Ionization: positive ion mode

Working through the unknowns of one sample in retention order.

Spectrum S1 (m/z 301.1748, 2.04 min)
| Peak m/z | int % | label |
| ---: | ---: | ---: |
| 93.0696 | 2 | C7H9+ |
| 95.0490 | 2 | C6H7O+ |
| 105.0699 | 1 | C8H9+ |
| 107.0854 | 2 | C8H11+ |
| 109.0647 | 1 | C7H9O+ |
| 112.0390 | 2 | C5H6NO2+ |
| 125.0594 | 1 | C7H9O2+ |
| 133.0646 | 2 | C9H9O+ |
| 135.0803 | 2 | C9H11O+ |
| 138.0543 | 2 | C7H8NO2+ |
| 147.0805 | 2 | C10H11O+ |
| 149.0597 | 2 | C9H9O2+ |
| 151.0753 | 3 | C9H11O2+ |
| 176.1062 | 3 | C11H14NO+ |
| 177.0912 | 2 | C11H13O2+ |
| 178.1218 | 2 | C11H16NO+ |
| 191.0696 | 2 | C11H11O3+ |
| 193.0861 | 2 | C11H13O3+ |
| 194.1169 | 7 | C11H16NO2+ |
| 200.1159 | 2 |  |
| 204.1015 | 3 | C12H14NO2+ (loss of C2H11NO3) |
| 212.1275 | 3 | C11H18NO3+ (loss of C3H7NO2) |
| 219.0650 | 2 |  |
| 219.1021 | 2 |  |
| 222.1119 | 10 | C12H16NO3+ (loss of C2H9NO2) |
| 237.0744 | 2 |  |
| 240.1222 | 16 | C12H18NO4+ (loss of C2H7NO) |
| 247.0972 | 2 |  |
| 265.1087 | 2 |  |
| 266.0995 | 2 |  |
| 273.1805 | 2 | C13H25N2O4+ (loss of CO) |
| 283.0764 | 1 |  |
| 283.1311 | 2 |  |
| 283.1646 | 14 | C14H23N2O4+ (loss of H2O) |
| 284.1105 | 4 |  |
| 301.1764 | 100 | C14H25N2O5+ precursor |
ID: Best ion formula, uncertain: C14H25N2O5+. This spectrum alone may not be enough to confirm it.

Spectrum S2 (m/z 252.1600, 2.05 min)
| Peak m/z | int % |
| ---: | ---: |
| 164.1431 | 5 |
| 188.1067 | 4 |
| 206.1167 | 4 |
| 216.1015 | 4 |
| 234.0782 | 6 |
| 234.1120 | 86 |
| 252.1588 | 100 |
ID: Best ion formula, uncertain: C14H22NO3+.

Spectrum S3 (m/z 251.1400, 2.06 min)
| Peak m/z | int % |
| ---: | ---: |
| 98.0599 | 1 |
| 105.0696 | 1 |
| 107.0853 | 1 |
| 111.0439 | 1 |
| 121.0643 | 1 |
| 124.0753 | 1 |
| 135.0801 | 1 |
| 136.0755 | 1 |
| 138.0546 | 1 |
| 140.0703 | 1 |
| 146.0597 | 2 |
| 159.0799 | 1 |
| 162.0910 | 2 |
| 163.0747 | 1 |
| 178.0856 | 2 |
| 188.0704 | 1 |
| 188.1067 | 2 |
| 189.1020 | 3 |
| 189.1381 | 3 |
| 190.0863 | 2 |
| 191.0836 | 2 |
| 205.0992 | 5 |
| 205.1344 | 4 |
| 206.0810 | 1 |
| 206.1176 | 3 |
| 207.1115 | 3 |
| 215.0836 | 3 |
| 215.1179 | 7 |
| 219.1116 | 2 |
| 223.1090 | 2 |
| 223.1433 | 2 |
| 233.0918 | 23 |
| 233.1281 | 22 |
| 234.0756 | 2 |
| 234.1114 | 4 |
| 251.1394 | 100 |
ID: Mass differences fit 2 H2O to 215.1179, CH3NO to 206.1176, CH2O2 to 205.1344, C2H6O to 205.0992. Low-mass fragments fit 140.0703 C7H10NO2+, 138.0546 C7H8NO2+, 135.0801 C9H11O+, 107.0853 C8H11+.

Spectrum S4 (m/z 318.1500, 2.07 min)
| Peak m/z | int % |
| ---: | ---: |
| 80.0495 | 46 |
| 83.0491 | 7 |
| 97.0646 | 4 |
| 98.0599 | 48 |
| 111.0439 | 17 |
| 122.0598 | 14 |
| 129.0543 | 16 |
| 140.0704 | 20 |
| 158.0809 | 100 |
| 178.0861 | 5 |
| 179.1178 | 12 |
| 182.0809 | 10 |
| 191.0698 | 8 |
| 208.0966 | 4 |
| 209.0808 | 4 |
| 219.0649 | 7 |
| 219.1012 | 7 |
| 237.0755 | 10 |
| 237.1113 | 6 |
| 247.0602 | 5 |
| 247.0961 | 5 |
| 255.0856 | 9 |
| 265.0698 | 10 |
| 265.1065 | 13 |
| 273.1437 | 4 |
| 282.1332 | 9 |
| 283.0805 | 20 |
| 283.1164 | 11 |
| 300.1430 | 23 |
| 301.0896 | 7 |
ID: Low-mass fragments fit 140.0704 C7H10NO2+, 122.0598 C7H8NO+, 111.0439 C6H7O2+, 98.0599 C5H8NO+, 83.0491 C5H7O+, 80.0495 C5H6N+.

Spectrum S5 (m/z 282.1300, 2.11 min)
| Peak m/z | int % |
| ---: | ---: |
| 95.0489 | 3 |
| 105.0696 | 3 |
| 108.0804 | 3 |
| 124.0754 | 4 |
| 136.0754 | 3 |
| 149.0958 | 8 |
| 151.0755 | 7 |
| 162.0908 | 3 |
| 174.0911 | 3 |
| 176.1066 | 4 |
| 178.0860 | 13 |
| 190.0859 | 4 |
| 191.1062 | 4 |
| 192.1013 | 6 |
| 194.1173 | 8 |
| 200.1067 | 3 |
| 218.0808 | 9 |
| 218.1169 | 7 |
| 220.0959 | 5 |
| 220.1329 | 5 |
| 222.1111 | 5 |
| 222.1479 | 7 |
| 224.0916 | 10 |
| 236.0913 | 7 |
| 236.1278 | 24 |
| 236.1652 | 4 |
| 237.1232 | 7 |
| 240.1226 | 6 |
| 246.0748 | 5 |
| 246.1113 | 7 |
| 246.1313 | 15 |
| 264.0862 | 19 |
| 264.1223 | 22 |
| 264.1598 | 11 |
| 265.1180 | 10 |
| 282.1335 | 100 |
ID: Low-mass fragments fit 124.0754 C7H10NO+, 108.0804 C7H10N+, 105.0696 C8H9+, 95.0489 C6H7O+.

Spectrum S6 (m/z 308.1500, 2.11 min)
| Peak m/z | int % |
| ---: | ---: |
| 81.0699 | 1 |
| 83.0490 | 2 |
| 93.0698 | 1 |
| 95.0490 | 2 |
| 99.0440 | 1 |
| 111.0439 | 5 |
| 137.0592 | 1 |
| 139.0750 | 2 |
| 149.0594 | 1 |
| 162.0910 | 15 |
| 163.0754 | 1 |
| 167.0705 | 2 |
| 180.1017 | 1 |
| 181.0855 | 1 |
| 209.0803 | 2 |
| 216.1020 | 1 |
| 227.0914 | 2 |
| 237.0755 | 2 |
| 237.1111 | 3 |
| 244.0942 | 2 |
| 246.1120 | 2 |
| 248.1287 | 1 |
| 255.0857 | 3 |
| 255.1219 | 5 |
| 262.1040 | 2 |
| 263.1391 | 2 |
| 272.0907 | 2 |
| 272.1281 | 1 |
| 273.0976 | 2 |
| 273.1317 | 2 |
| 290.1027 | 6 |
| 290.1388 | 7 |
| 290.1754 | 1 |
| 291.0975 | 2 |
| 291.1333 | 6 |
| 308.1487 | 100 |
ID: Likely calcium adduct ion: CaC13H27NO3Na+.

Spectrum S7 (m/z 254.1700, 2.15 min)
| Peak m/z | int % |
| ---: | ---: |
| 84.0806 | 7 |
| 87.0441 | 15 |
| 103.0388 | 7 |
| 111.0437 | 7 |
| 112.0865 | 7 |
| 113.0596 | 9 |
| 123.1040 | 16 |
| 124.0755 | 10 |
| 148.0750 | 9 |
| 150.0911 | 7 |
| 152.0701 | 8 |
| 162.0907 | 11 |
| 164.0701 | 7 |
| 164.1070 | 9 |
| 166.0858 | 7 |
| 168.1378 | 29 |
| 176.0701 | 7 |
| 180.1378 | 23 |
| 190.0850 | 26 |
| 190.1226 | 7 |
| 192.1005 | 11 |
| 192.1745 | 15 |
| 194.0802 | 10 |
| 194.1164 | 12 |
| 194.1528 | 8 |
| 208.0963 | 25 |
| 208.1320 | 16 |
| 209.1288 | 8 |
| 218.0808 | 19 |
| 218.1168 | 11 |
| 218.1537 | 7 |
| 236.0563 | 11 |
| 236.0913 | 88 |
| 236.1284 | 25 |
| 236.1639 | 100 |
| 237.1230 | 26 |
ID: Low-mass fragments fit 112.0865 C5H10N3+, 84.0806 C5H10N+.

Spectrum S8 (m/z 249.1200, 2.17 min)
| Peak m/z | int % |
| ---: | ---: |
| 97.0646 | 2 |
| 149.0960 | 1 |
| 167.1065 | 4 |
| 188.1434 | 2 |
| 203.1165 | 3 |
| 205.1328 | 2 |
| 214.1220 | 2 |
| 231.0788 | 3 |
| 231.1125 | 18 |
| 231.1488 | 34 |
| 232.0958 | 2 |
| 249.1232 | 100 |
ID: Low-mass fragments fit 167.1065 C10H15O2+, 97.0646 C6H9O+.

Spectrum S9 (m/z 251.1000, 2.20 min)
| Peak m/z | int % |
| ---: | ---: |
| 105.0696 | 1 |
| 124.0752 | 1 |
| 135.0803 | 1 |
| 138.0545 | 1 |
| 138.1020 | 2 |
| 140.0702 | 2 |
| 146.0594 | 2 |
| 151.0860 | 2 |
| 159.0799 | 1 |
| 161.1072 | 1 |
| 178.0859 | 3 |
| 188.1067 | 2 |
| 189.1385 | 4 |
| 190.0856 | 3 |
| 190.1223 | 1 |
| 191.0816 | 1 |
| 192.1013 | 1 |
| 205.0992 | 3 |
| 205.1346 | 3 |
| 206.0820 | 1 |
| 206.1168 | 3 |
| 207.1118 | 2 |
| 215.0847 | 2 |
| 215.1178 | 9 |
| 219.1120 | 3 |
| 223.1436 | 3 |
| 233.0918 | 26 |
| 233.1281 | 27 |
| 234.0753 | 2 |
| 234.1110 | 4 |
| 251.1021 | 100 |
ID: Best ion formula, uncertain: C12H15N2O4+.

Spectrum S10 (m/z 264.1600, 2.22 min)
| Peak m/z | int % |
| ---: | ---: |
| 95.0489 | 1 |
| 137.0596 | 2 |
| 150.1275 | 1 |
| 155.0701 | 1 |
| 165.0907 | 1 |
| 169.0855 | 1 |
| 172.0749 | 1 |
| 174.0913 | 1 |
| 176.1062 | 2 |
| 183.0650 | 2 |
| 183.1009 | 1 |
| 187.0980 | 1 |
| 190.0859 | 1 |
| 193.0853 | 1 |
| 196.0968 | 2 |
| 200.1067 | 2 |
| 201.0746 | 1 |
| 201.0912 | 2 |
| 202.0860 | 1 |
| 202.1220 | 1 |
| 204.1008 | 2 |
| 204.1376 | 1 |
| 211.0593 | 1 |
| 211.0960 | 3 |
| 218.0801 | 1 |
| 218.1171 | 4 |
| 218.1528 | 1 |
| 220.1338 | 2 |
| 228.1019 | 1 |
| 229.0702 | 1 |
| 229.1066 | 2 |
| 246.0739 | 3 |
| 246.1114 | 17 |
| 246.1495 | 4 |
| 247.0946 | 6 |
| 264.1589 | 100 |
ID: Ion C15H22NO3+, likely [M+H]+ of C15H21NO3; structure open.

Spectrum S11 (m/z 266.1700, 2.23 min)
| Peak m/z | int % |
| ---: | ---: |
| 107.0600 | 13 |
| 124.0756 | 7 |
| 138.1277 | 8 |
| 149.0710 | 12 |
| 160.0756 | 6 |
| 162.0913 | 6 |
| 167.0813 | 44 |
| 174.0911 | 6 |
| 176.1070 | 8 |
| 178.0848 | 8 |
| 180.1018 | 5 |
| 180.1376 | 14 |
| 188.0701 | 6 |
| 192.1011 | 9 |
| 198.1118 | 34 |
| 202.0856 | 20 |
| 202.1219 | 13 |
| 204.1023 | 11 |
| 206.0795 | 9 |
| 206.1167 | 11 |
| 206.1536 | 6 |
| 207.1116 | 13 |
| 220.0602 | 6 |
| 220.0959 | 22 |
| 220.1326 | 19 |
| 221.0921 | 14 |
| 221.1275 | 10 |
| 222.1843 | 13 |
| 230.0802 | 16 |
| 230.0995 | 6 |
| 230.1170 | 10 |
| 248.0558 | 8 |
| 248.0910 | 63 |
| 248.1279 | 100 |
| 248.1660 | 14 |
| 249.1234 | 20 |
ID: Low-mass fragments fit 138.1277 C9H16N+, 107.0600 C6H7N2+.

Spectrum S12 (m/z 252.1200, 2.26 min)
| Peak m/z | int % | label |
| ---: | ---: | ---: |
| 206.1170 | 5 | C12H16NO2+ (loss of CH2O2) |
| 216.1018 | 6 | C13H14NO2+ (loss of 2 H2O) |
| 234.0787 | 6 |  |
| 234.1120 | 100 | C13H16NO3+ (loss of H2O) |
| 252.1227 | 34 | C13H18NO4+ precursor |
ID: Best ion formula, uncertain: C13H18NO4+.

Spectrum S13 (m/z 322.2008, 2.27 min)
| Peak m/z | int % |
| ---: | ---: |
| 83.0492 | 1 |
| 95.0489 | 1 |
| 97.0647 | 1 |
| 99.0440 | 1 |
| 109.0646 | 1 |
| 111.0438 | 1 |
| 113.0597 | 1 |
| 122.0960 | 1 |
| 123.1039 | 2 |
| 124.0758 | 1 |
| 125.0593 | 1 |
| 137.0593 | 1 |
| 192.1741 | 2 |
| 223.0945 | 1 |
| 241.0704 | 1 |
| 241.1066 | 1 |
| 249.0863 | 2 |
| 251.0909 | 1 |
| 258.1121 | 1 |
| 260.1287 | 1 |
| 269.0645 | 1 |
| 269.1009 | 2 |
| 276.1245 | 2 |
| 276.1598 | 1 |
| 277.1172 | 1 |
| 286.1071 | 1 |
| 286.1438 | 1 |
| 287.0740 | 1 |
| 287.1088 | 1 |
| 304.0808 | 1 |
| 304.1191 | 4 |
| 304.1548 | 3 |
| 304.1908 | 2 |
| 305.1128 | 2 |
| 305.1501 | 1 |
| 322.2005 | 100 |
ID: Best ion formula, uncertain: C18H28NO4+. This scan alone may not settle the call.

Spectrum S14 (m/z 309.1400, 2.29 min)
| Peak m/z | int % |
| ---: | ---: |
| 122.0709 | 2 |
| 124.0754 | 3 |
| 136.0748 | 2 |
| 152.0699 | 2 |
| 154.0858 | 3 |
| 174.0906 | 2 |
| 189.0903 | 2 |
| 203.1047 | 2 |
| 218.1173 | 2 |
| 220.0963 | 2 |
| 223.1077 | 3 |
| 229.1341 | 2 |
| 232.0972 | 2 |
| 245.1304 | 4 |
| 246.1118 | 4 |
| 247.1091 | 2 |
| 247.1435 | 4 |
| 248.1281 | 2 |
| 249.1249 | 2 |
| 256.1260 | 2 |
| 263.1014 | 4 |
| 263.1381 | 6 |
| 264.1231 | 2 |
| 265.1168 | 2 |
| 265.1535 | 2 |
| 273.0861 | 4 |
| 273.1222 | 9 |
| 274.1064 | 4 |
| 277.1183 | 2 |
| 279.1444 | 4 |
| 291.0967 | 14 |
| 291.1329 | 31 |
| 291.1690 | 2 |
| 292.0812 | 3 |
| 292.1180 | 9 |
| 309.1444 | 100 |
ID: Low-mass fragments fit 154.0858 C8H12NO2+, 152.0699 C8H10NO2+, 124.0754 C7H10NO+.

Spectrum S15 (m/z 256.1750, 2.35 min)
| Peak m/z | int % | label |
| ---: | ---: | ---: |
| 89.0596 | 100 | C4H9O2+ |
| 133.0856 | 69 |  |
| 151.0962 | 7 | C6H15O4+ |
| 177.1118 | 10 | C8H17O4+ (loss of C2H9NO2) |
| 178.0856 | 5 |  |
| 238.1050 | 5 |  |
| 239.1485 | 75 | C10H23O6+ (loss of NH3) |
ID: [M+NH4]+ of C10H22O6; best candidate, uncertain: pentaethylene glycol, OCCOCCOCCOCCOCCO. Class: Organooxygen compounds.
Candidates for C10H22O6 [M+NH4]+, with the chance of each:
- 0.51 pentaethylene glycol, OCCOCCOCCOCCOCCO
- 0.49 other

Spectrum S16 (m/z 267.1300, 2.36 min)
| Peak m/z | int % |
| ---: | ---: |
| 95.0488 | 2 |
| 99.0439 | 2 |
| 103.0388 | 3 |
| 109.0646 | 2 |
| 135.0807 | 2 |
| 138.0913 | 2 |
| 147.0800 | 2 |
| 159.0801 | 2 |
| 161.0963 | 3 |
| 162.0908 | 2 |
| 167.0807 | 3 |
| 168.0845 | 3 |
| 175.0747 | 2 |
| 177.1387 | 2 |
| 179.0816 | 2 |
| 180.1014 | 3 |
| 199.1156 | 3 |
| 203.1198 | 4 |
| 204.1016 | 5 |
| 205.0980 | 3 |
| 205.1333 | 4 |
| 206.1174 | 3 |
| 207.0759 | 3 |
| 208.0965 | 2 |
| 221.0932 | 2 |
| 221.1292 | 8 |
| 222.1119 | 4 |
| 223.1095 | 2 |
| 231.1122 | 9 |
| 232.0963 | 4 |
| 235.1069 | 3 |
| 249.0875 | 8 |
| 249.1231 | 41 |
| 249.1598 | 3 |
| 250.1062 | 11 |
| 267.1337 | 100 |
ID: Likely calcium adduct ion: CaC10H27O3S+.
